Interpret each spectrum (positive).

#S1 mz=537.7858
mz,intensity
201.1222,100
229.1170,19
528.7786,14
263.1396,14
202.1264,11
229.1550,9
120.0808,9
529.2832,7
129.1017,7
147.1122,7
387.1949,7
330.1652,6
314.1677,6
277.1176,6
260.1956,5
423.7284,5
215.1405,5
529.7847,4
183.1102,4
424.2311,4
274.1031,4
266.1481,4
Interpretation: Low-mass fragments fit 147.1122 C6H15N2O2+, 129.1017 C6H13N2O+, 120.0808 C8H10N+. Formula: undetermined. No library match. Retention 4.0 min.

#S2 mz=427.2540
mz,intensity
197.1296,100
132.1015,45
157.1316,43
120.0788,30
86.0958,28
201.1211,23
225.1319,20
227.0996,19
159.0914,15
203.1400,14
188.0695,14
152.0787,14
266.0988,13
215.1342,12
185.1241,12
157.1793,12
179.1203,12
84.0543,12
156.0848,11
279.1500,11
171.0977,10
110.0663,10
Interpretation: Best ion formula, uncertain: C20H35N4O6+. Retention 4.0 min.

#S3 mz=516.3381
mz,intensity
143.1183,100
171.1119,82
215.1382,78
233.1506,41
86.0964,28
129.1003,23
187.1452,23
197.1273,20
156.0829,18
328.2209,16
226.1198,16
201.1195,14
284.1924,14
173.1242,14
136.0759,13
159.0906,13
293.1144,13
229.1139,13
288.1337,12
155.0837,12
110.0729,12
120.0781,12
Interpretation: Best ion formula, uncertain: C24H46N5O7+. A better scan would help confirm this. Retention 4.1 min.
Peaks:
- 284.1924 C9H26N5O5+
- 229.1139 C5H17N4O6+
- 215.1382 C10H19N2O3+
- 197.1273 C10H17N2O2+
- 171.1119 C8H15N2O2+
- 159.0906 C10H11N2+
- 143.1183 C7H15N2O+
- 136.0759 C8H10NO+
- 86.0964 C5H12N+

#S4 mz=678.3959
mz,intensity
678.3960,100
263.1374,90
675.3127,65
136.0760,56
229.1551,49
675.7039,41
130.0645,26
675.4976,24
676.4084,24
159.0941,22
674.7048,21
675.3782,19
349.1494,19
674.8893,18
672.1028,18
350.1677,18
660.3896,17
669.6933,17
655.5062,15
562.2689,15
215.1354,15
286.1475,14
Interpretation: Low-mass fragments fit 136.0760 C8H10NO+, 130.0645 C9H8N+. Possible markers: 136.0760 (tyrosine immonium), 130.0645 (indole methylene). Formula: undetermined. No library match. Retention 4.1 min.

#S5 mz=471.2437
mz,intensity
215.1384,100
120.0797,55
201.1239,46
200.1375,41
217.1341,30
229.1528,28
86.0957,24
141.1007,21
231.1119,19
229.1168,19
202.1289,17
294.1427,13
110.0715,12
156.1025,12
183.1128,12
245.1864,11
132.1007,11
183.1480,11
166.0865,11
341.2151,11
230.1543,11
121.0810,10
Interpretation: Best ion formula, uncertain: C21H35N4O8+. The call may need more than this one scan. Retention 3.9 min.
Peaks:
- 245.1864 C12H25N2O3+
- 231.1119 C13H15N2O2+
- 229.1168 C10H17N2O4+
- 215.1384 C10H19N2O3+
- 201.1239 C9H17N2O3+
- 183.1480 C10H19N2O+
- 183.1128 C9H15N2O2+
- 166.0865 C9H12NO2+
- 156.1025 C8H14NO2+
- 132.1007 C6H14NO2+
- 120.0797 C8H10N+
- 110.0715 C5H8N3+
- 86.0957 C5H12N+

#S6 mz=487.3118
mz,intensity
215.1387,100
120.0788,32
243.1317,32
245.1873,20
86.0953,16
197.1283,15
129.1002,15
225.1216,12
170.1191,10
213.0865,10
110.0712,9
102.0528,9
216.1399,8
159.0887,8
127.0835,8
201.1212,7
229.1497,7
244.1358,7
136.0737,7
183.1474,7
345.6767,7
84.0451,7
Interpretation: C23H43N4O7+; most likely C23H42N4O7 as [M+H]+. No structure assigned. A better scan would help confirm this. Retention 4.1 min.
Peaks:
- 245.1873 C15H23N3+•
- 215.1387 C10H19N2O3+
- 213.0865 C9H13N2O4+
- 197.1283 C10H17N2O2+
- 110.0712 C5H8N3+
- 86.0953 C5H12N+
- 84.0451 C4H6NO+

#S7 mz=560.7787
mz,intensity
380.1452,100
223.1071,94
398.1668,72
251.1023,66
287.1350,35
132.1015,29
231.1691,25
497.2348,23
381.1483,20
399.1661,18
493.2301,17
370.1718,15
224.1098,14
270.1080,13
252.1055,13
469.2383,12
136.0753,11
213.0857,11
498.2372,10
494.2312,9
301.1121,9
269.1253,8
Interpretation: Low-mass fragments fit 136.0753 C8H10NO+, 132.1015 C6H14NO2+. Formula: undetermined. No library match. Retention 4.1 min.

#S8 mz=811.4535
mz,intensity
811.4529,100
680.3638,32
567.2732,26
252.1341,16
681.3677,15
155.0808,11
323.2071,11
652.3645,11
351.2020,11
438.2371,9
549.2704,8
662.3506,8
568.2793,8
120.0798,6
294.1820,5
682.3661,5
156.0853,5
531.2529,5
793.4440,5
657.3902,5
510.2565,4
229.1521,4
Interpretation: Best ion formula, uncertain: C37H63N8O12+. Retention 4.0 min.
Peaks:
- 811.4529 C37H63N8O12+ (precursor)
- 793.4440 C37H61N8O11+ (loss of H2O)
- 657.3902 C29H53N8O9+
- 652.3645 C30H50N7O9+
- 438.2371 C25H32N3O4+
- 323.2071 C16H27N4O3+
- 294.1820 C17H26O4+•
- 252.1341 C12H18N3O3+
- 155.0808 C7H11N2O2+
- 120.0798 C8H10N+

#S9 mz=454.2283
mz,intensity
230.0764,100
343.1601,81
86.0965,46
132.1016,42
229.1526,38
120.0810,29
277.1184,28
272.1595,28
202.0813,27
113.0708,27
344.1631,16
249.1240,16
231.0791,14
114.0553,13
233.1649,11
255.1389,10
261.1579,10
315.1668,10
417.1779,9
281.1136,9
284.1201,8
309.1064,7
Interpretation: Low-mass fragments fit 132.1016 C6H14NO2+, 120.0810 C8H10N+, 113.0708 C5H9N2O+, 86.0965 C5H12N+. Possible markers: 120.0810 (phenylalanine immonium). Formula: undetermined. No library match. Retention 4.1 min.

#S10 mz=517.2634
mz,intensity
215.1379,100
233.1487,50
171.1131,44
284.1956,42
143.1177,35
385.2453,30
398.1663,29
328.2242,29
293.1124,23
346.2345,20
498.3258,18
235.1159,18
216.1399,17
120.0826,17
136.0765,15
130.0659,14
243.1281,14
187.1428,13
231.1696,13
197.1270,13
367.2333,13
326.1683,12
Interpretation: Low-mass fragments fit 143.1177 C7H15N2O+. Formula: undetermined. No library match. Retention 4.1 min.

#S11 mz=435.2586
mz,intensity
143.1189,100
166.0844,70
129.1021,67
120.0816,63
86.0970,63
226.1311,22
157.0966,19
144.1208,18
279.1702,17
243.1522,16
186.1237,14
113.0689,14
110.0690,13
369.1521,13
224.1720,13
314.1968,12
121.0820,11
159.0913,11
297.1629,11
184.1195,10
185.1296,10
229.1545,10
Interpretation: C22H35N4O5+; most likely C22H34N4O5 as [M+H]+. No structure assigned. Likely class: Polypeptides. Retention 4.0 min.
Peaks:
- 279.1702 C15H23N2O3+
- 229.1545 C11H21N2O3+
- 226.1311 C11H18N2O3+•
- 186.1237 C8H16N3O2+
- 166.0844 C7H10N4O+•
- 159.0913 C10H11N2+
- 157.0966 C7H13N2O2+
- 129.1021 C6H13N2O+
- 86.0970 C5H12N+

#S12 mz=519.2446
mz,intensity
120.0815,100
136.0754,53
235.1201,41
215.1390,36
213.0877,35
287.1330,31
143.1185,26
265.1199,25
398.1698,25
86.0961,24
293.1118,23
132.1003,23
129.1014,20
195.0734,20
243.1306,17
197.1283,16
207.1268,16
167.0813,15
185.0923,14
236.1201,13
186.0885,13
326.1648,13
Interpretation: Best ion formula, uncertain: C25H35N4O8+. A better scan would help confirm this. Retention 4.1 min.
Peaks:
- 398.1698 C21H24N3O5+
- 326.1648 C22H20N3+
- 293.1118 C14H17N2O5+
- 265.1199 C16H15N3O+•
- 235.1201 C13H17NO3+•
- 215.1390 C10H19N2O3+
- 197.1283 C10H17N2O2+
- 185.0923 C8H13N2O3+
- 167.0813 C8H11N2O2+
- 143.1185 C7H15N2O+
- 136.0754 C8H10NO+
- 129.1014 C6H13N2O+
- 120.0815 C8H10N+
- 86.0961 C5H12N+
Ranked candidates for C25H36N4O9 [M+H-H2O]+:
- CCC(C)C(NC(=O)C(CCC(=O)O)NC(=O)C(CCC(=O)O)NC(=O)C(N)Cc1ccccc1)C(=O)O: 11%
- something else: 89%

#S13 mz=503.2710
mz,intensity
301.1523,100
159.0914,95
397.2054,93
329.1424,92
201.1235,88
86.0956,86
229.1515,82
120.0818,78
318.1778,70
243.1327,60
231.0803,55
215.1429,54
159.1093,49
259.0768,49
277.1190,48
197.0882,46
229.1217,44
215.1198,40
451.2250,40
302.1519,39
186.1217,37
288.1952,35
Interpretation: Low-mass fragments fit 159.0914 C10H11N2+. Possible markers: 159.0914 (tryptophan immonium). Formula: undetermined. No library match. Retention 4.0 min.

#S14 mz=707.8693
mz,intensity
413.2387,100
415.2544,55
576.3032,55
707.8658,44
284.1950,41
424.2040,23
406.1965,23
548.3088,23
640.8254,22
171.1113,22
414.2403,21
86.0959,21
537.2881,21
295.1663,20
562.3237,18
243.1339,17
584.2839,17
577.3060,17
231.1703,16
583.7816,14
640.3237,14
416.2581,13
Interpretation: Low-mass fragments fit 86.0959 C5H12N+. Possible markers: 86.0959 (leucine or isoleucine immonium). Formula: undetermined. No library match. Retention 4.1 min.

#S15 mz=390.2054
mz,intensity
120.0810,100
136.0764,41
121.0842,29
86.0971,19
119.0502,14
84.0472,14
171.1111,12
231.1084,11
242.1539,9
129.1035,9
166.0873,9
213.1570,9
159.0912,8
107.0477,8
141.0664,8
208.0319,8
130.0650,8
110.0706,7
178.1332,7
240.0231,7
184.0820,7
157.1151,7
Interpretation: Low-mass fragments fit 159.0912 C10H11N2+, 130.0650 C9H8N+, 120.0810 C8H10N+, 110.0706 C5H8N3+. Possible markers: 120.0810 (phenylalanine immonium). Formula: undetermined. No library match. Retention 4.2 min.

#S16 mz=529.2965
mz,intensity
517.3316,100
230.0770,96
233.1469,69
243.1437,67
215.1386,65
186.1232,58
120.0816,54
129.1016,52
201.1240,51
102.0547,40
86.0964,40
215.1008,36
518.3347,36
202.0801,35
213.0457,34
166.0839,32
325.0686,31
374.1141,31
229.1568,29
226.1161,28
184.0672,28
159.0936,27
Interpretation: Low-mass fragments fit 129.1016 C6H13N2O+, 102.0547 C4H8NO2+, 86.0964 C5H12N+. Possible markers: 86.0964 (leucine or isoleucine immonium). Formula: undetermined. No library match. Retention 4.2 min.

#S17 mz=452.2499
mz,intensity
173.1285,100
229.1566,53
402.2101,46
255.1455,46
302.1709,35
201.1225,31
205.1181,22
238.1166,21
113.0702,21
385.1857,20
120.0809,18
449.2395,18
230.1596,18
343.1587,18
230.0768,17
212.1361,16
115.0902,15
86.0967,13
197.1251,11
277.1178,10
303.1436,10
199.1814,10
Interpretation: Best ion formula, uncertain: C20H38NO10+. The call may need more than this one scan. Some main peaks are unassigned, so the spectrum may be mixed. Retention 4.1 min.

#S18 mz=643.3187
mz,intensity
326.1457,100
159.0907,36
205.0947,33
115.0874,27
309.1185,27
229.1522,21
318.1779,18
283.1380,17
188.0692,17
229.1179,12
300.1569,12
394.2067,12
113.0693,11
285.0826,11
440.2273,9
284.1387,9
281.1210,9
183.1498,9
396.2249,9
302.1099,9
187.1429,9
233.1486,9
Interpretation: Best ion formula, uncertain: C30H43N8O8+. Retention 4.1 min.
Peaks:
- 394.2067 C18H28N5O5+
- 326.1457 C13H20N5O5+
- 309.1185 C13H17N4O5+
- 300.1569 C14H18N7O+
- 284.1387 C16H18N3O2+
- 283.1380 C11H23O8+
- 233.1486 C10H21N2O4+
- 229.1179 C10H17N2O4+
- 188.0692 C9H8N4O+•
- 187.1429 C9H19N2O2+
- 159.0907 C10H11N2+

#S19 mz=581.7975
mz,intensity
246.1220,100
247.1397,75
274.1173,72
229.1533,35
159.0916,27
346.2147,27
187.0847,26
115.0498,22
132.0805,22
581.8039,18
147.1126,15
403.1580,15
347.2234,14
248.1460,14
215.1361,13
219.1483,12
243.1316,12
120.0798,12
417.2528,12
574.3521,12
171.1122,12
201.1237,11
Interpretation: Low-mass fragments fit 171.1122 C8H15N2O2+, 159.0916 C10H11N2+, 147.1126 C6H15N2O2+, 132.0805 C9H10N+, 115.0498 C4H7N2O2+. Possible markers: 159.0916 (tryptophan immonium). Formula: undetermined. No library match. Retention 4.2 min.

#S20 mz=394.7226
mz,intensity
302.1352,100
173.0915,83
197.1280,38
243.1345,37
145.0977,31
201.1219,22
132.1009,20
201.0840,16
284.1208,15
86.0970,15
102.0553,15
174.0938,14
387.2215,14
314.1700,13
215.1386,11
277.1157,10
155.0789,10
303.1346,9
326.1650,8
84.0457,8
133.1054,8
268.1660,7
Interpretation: Low-mass fragments fit 173.0915 C7H13N2O3+, 102.0553 C4H8NO2+. Formula: undetermined. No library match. Retention 4.2 min.

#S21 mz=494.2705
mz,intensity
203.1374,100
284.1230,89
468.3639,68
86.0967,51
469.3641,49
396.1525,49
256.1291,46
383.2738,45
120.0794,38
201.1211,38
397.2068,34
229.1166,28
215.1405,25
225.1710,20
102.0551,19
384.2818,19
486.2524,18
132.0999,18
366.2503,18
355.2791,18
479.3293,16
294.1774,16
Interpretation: Low-mass fragments fit 102.0551 C4H8NO2+, 86.0967 C5H12N+. Possible markers: 86.0967 (leucine or isoleucine immonium). Formula: undetermined. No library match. Retention 4.0 min.

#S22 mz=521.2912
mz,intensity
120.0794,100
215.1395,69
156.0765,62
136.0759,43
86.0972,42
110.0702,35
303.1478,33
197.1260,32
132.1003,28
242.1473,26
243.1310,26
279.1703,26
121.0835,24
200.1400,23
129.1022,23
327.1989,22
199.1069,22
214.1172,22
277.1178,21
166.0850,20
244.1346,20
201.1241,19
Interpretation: Low-mass fragments fit 156.0765 C6H10N3O2+, 136.0759 C8H10NO+, 129.1022 C6H13N2O+. Possible markers: 136.0759 (tyrosine immonium). Formula: undetermined. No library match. Retention 4.2 min.

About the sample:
Sample origin: Homo sapiens
Acquired on: maXis
Sample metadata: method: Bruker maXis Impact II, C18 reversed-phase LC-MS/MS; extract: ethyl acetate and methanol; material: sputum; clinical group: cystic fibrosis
Title: Longitudinal CF Sputum Samples
MassIVE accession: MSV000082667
